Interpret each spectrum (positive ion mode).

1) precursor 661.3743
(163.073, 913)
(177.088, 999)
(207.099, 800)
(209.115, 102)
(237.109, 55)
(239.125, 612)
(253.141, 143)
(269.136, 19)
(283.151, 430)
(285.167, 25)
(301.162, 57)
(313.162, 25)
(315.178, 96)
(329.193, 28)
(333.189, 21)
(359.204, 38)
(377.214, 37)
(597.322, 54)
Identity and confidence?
Formula candidates: C38H54NaO8+, score 0.12. Observed at 5.9 min.

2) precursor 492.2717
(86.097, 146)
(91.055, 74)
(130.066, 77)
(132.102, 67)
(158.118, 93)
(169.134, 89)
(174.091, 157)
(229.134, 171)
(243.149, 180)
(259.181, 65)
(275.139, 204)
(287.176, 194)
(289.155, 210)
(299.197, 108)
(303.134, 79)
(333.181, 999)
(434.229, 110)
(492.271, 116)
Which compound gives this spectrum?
By mass alone: 132.102 C6H14NO2+, 130.066 C9H8N+, 91.055 C7H7+, 86.097 C5H12N+. Formula candidates: C25H38N3O7+, score 0.42. Observed at 6.1 min.

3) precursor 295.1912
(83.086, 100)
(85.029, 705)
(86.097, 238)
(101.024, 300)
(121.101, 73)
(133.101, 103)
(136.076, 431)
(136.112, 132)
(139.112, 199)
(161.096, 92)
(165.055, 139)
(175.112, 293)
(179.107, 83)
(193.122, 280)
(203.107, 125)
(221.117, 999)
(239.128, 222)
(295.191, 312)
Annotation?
Precursor loses C4H8 to 239.128. By mass alone: 136.112 C9H14N+, 133.101 C10H13+, 121.101 C9H13+, 101.024 C4H5O3+, 86.097 C5H12N+, 85.029 C4H5O2+, 83.086 C6H11+. Often a marker: 86.097 (leucine or isoleucine immonium); isomers are possible. Observed at 6.3 min.

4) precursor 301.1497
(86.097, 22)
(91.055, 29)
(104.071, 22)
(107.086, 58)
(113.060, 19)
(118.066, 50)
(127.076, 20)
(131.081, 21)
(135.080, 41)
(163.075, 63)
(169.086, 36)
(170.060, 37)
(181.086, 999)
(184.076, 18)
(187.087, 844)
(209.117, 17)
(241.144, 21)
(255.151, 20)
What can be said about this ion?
By mass alone: 118.066 C8H8N+. Observed at 6.2 min.

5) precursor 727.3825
(177.088, 244)
(207.099, 88)
(221.115, 18)
(261.107, 16)
(305.133, 20)
(310.149, 36)
(337.160, 215)
(349.160, 11)
(367.172, 15)
(369.186, 103)
(381.186, 42)
(383.201, 14)
(413.212, 91)
(590.277, 10)
(622.303, 29)
(663.326, 11)
(695.356, 54) <C26H48N12NaO9+ loss of CH4O>
(727.383, 999) <C27H52N12NaO10+ (precursor)>
What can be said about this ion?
Tentative composition C27H52N12NaO10+. Estimated probability 0.52. Observed at 6.3 min.
Ranked candidates for C27H52N12O10 [M+Na]+: COCN(COC)c1nc(N(COC)COC)nc(N(COC)CN(COC)c2nc(N(COC)COC)nc(N(COC)COC)n2)n1 0.46 | not listed 0.54

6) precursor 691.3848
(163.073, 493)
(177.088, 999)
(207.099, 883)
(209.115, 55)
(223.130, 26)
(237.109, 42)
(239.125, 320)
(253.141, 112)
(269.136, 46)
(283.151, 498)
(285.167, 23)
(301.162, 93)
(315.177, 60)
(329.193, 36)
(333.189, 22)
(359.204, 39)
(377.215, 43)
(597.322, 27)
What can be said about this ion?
Formula candidates: C39H56NaO9+, score 0.09. Observed at 6.0 min.

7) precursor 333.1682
(86.097, 10)
(91.055, 34) <C7H7+>
(105.034, 20) <C7H5O+>
(105.070, 70) <C8H9+>
(174.128, 124)
(183.081, 18) <C13H11O+ loss of C4H15NaO4>
(190.160, 11)
(211.076, 9)
(213.091, 10) <C14H13O2+ loss of C3H13NaO3>
(220.134, 14)
(234.150, 10)
(269.134, 9)
(277.105, 35) <C13H18NaO5+ loss of C4H8>
(287.144, 14)
(292.161, 9)
(301.140, 20) <C16H22NaO4+ loss of CH4O>
(315.138, 11)
(333.168, 999) <C17H26NaO5+ (precursor)>
Which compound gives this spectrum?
Likely formula C17H26O5 ([M+Na]+, ion C17H26NaO5+). Another ion of the same compound would help confirm this. Estimated probability 0.77. Observed at 6.2 min.

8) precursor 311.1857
(86.097, 24)
(111.044, 39)
(152.107, 73)
(153.055, 72) <C8H9O3+ loss of C9H18O2>
(163.112, 11)
(166.123, 11)
(180.102, 13)
(181.050, 41) <C9H9O4+ loss of C8H18O>
(181.122, 28)
(191.107, 42) <C12H15O2+ loss of C5H12O3>
(209.117, 999) <C12H17O3+ loss of C5H10O2>
(219.102, 13)
(237.112, 857) <C13H17O4+ loss of C4H10O>
(255.123, 173) <C13H19O5+ loss of C4H8>
(265.181, 19)
(293.175, 104) <C17H25O4+ loss of H2O>
(311.186, 93) <C17H27O5+ (precursor)>
What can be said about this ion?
Tentative composition C17H27O5+. Estimated probability 0.83. Observed at 6.2 min.

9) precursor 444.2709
(86.097, 53) <C5H12N+>
(126.092, 40) <C7H12NO+>
(140.107, 69) <C8H14NO+>
(144.102, 46) <C7H14NO2+>
(155.118, 41) <C8H15N2O+>
(158.118, 63) <C8H16NO2+>
(169.134, 60) <C9H17N2O+>
(177.088, 36)
(195.149, 46) <C11H19N2O+>
(239.175, 157) <C13H23N2O2+>
(241.155, 104) <C12H21N2O3+>
(253.191, 53) <C14H25N2O2+ loss of C7H13NO5>
(255.170, 39)
(267.170, 36)
(285.181, 999) <C14H25N2O4+ loss of C7H13NO3>
(299.197, 312) <C15H27N2O4+ loss of C6H11NO3>
(313.176, 41) <C15H25N2O5+ loss of C6H13NO2>
(444.271, 111) <C21H38N3O7+ (precursor)>
Annotation?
Likely formula C21H37N3O7 ([M+H]+, ion C21H38N3O7+). Class: Carboxylic acids and derivatives. Estimated probability 0.87. Observed at 6.1 min.

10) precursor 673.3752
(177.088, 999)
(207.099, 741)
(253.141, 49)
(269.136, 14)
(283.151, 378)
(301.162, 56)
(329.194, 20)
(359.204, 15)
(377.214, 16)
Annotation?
Formula candidates: C32H58NaO13+, score 0.23. Observed at 6.2 min.

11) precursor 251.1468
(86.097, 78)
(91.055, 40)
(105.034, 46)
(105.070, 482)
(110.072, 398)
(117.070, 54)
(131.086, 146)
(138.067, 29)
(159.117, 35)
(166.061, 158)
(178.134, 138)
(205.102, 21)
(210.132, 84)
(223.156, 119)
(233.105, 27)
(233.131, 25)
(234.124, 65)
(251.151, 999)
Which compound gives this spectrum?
By mass alone: 159.117 C12H15+, 131.086 C10H11+, 117.070 C9H9+, 105.070 C8H9+, 91.055 C7H7+, 86.097 C5H12N+. Often a marker: 86.097 (leucine or isoleucine immonium); isomers are possible. Observed at 6.2 min.

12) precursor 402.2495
(81.071, 13)
(84.045, 18)
(86.097, 14)
(96.045, 43) <C5H6NO+>
(98.061, 58) <C5H8NO+>
(105.034, 14)
(105.070, 33)
(109.029, 27)
(126.055, 139) <C6H8NO2+>
(138.055, 999) <C7H8NO2+>
(144.066, 166) <C6H10NO3+>
(168.066, 206) <C8H10NO3+>
(177.089, 30)
(178.092, 13)
(186.076, 154) <C8H12NO4+>
(204.087, 41) <C8H14NO5+ loss of C12H22O2>
(339.235, 19)
(340.356, 14)
What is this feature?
Likely formula C20H35NO7 ([M+H]+, ion C20H36NO7+). Class: Organooxygen compounds. Estimated probability 0.80. Observed at 6.3 min.

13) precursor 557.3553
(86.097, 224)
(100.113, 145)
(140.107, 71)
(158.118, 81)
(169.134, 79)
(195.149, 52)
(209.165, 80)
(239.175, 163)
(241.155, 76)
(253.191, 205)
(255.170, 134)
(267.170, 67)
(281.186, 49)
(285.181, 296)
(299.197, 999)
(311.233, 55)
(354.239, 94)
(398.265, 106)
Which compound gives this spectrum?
By mass alone: 100.113 C6H14N+, 86.097 C5H12N+. Often a marker: 86.097 (leucine or isoleucine immonium); isomers are possible. Formula candidates: C27H49N4O8+, score 0.10. Observed at 5.9 min.

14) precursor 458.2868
(86.097, 81) <C5H12N+>
(132.102, 45) <C6H14NO2+>
(140.107, 85) <C8H14NO+>
(158.118, 72) <C8H16NO2+>
(169.134, 83) <C9H17N2O+>
(172.097, 51) <C8H14NO3+>
(195.149, 46) <C11H19N2O+>
(209.165, 61) <C12H21N2O+>
(215.139, 41) <C10H19N2O3+>
(227.139, 34)
(241.155, 88) <C12H21N2O3+>
(253.191, 170) <C14H25N2O2+>
(255.170, 131) <C13H23N2O3+>
(269.150, 42) <C13H21N2O4+ loss of C9H19NO3>
(281.186, 43) <C15H25N2O3+ loss of C7H15NO4>
(299.197, 999) <C15H27N2O4+ loss of C7H13NO3>
(327.192, 50) <C16H27N2O5+ loss of C6H13NO2>
(458.287, 97) <C22H40N3O7+ (precursor)>
Which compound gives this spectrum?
Likely formula C22H39N3O7 ([M+H]+, ion C22H40N3O7+). Class: Carboxylic acids and derivatives. Estimated probability 0.80. Observed at 6.2 min.

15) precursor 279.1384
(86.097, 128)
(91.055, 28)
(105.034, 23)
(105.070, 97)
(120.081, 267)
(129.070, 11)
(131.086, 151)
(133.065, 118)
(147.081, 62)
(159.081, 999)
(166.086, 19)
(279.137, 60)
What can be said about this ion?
By mass alone: 131.086 C10H11+, 120.081 C8H10N+, 105.070 C8H9+, 86.097 C5H12N+. Often a marker: 120.081 (phenylalanine immonium); isomers are possible. Observed at 6.3 min.

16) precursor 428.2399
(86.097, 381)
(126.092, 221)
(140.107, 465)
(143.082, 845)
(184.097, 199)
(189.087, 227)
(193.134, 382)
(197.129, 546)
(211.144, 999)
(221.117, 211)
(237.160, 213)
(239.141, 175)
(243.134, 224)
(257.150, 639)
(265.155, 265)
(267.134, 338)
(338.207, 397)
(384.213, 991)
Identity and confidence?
Formula candidates: C20H34N3O7+, score 0.80. If right, neutral C20H33N3O7, [M+H]+. If C20H34N3O7+: main product ions: 384.213 C18H30N3O6+, 338.207 C17H28N3O4+, 267.134 C13H19N2O4+, 265.155 C14H21N2O3+, 257.150 C12H21N2O4+, 243.134 C11H19N2O4+, 237.160 C13H21N2O2+, 221.117 C13H17O3+, 211.144 C11H19N2O2+, 197.129 C10H17N2O2+, 193.134 C11H17N2O+, 189.087 C7H13N2O4+, 184.097 C9H14NO3+, 143.082 C6H11N2O2+, 140.107 C8H14NO+, 126.092 C7H12NO+, 86.097 C5H12N+. Observed at 6.0 min.

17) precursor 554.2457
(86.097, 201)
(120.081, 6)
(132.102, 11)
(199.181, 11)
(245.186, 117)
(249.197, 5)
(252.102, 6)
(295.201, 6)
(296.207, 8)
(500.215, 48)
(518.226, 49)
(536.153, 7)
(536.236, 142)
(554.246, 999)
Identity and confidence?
Precursor loses H2O to 536.236, 2 H2O to 518.226, 3 H2O to 500.215. By mass alone: 86.097 C5H12N+. Often a marker: 86.097 (leucine or isoleucine immonium); isomers are possible. Observed at 6.0 min.

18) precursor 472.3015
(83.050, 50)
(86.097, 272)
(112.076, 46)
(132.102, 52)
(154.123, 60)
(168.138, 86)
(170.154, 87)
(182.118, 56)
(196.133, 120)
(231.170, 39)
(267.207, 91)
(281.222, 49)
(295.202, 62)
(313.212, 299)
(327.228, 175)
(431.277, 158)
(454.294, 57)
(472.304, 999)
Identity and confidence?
Formula candidates: C23H42N3O7+, score 0.58. If right, neutral C23H41N3O7, [M+H]+. If C23H42N3O7+: fragments: 454.294 C23H40N3O6+, 431.277 C21H39N2O7+, 327.228 C17H31N2O4+, 313.212 C16H29N2O4+, 295.202 C16H27N2O3+, 281.222 C16H29N2O2+, 267.207 C15H27N2O2+, 231.170 C11H23N2O3+, 196.133 C11H18NO2+, 182.118 C10H16NO2+, 170.154 C10H20NO+, 168.138 C10H18NO+, 154.123 C9H16NO+, 132.102 C6H14NO2+, 112.076 C6H10NO+, 86.097 C5H12N+, 83.050 C5H7O+. Observed at 6.0 min.

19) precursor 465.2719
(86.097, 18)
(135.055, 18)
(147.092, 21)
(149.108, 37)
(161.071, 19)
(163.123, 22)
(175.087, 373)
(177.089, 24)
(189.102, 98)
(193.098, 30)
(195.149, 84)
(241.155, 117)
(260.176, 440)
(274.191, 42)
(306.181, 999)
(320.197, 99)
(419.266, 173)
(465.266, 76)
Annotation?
Precursor loses CH2O2 to 419.266. Formula candidates: C23H37N4O6+, score 0.36. Observed at 6.2 min.

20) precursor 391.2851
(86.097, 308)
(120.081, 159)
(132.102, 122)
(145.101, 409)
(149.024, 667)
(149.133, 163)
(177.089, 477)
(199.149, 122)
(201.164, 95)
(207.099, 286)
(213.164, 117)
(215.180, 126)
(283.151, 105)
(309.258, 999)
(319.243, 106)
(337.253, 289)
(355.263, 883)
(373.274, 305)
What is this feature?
Precursor loses H2O to 373.274, 2 H2O to 355.263, 3 H2O to 337.253. By mass alone: 149.133 C11H17+, 145.101 C11H13+, 120.081 C8H10N+, 86.097 C5H12N+. Often a marker: 120.081 (phenylalanine immonium), 86.097 (leucine or isoleucine immonium); isomers are possible. Observed at 6.2 min.

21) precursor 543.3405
(86.097, 362) <C5H12N+>
(126.092, 134) <C7H12NO+>
(155.118, 134) <C8H15N2O+>
(181.133, 206) <C10H17N2O+>
(195.149, 582) <C11H19N2O+>
(209.129, 193) <C11H17N2O2+>
(223.144, 269) <C12H19N2O2+>
(225.160, 518) <C12H21N2O2+>
(239.175, 470) <C13H23N2O2+>
(241.155, 999) <C12H21N2O3+>
(253.155, 233) <C13H21N2O3+>
(267.171, 253) <C14H23N2O3+>
(269.150, 445) <C13H21N2O4+>
(271.166, 164) <C13H23N2O4+>
(285.181, 597) <C14H25N2O4+>
(340.223, 778) <C17H30N3O4+>
(368.218, 468) <C18H30N3O5+ loss of C8H17NO3>
(384.250, 402) <C19H34N3O5+ loss of C7H13NO3>
What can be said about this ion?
Tentative composition C26H47N4O8+. Estimated probability 0.59. Observed at 6.0 min.

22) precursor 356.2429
(111.044, 15)
(153.055, 39)
(181.050, 31)
(191.107, 22)
(197.173, 14)
(209.117, 702) <C12H17O3+ loss of C7H17NO2>
(237.112, 999)
(255.123, 348) <C13H19O5+ loss of C6H15N>
(293.175, 250) <C17H25O4+ loss of C2H9NO>
(311.185, 613) <C17H27O5+ loss of C2H7N>
Which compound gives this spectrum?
Likely formula C19H30O5 ([M+NH4]+, ion C19H34NO5+). Estimated probability 0.87. Observed at 6.1 min.

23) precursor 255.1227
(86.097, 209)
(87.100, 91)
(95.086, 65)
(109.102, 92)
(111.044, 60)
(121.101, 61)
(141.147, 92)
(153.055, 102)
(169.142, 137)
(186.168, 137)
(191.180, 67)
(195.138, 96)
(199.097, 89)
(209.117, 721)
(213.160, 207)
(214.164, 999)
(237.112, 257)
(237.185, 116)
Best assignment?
Precursor loses H2O to 237.112, CH2O2 to 209.117. By mass alone: 121.101 C9H13+, 111.044 C6H7O2+, 109.102 C8H13+, 95.086 C7H11+, 86.097 C5H12N+. Often a marker: 86.097 (leucine or isoleucine immonium); isomers are possible. Observed at 6.1 min.

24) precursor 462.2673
(107.086, 81) <C8H11+>
(126.022, 722) <C2H8NO3S+>
(145.101, 93) <C11H13+>
(157.101, 91) <C12H13+>
(159.117, 139) <C12H15+>
(185.133, 98) <C14H17+>
(199.148, 181) <C15H19+>
(208.064, 221) <C7H14NO4S+>
(209.133, 350) <C16H17+>
(211.148, 81) <C16H19+>
(213.164, 186) <C16H21+>
(225.164, 85) <C17H21+>
(227.143, 277) <C16H19O+>
(227.179, 134) <C17H23+>
(241.195, 86) <C18H25+>
(319.242, 476) <C24H31+ loss of C2H9NO4S>
(337.253, 813) <C24H33O+ loss of C2H7NO3S>
(462.268, 999) <C26H40NO4S+ (precursor)>
Which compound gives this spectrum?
Tentative composition C26H40NO4S+. Estimated probability 0.64. Observed at 5.9 min.

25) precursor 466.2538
(152.068, 82) <C6H11NNaO2+>
(154.084, 120) <C6H13NNaO2+>
(166.084, 121) <C7H13NNaO2+>
(177.088, 83) <C9H14NaO2+>
(209.132, 55) <C16H17+>
(235.142, 115) <C11H20N2NaO2+>
(265.152, 529) <C12H22N2NaO3+>
(279.168, 181) <C13H24N2NaO3+ loss of C8H13NO4>
(291.132, 80) <C13H20N2NaO4+ loss of C8H17NO3>
(309.142, 165) <C13H22N2NaO5+ loss of C8H15NO2>
(309.179, 88) <C14H26N2NaO4+ loss of C7H11NO3>
(319.242, 78)
(323.158, 62) <C14H24N2NaO5+ loss of C7H13NO2>
(337.253, 166)
(353.169, 78) <C15H26N2NaO6+ loss of C6H11NO>
(412.285, 257)
(422.226, 668) <C19H33N3NaO6+ loss of C2H4O>
(466.252, 999) <C21H37N3NaO7+ (precursor)>
Annotation?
Likely formula C21H37N3O7 ([M+Na]+, ion C21H37N3NaO7+). Estimated probability 0.80. Observed at 6.0 min.

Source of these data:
Source: Alteromonas
Acquired on: Q Exactive
Sample metadata: extract: PPL SPE, not acidified; medium: iron-supplemented medium; genotype: wild type
Data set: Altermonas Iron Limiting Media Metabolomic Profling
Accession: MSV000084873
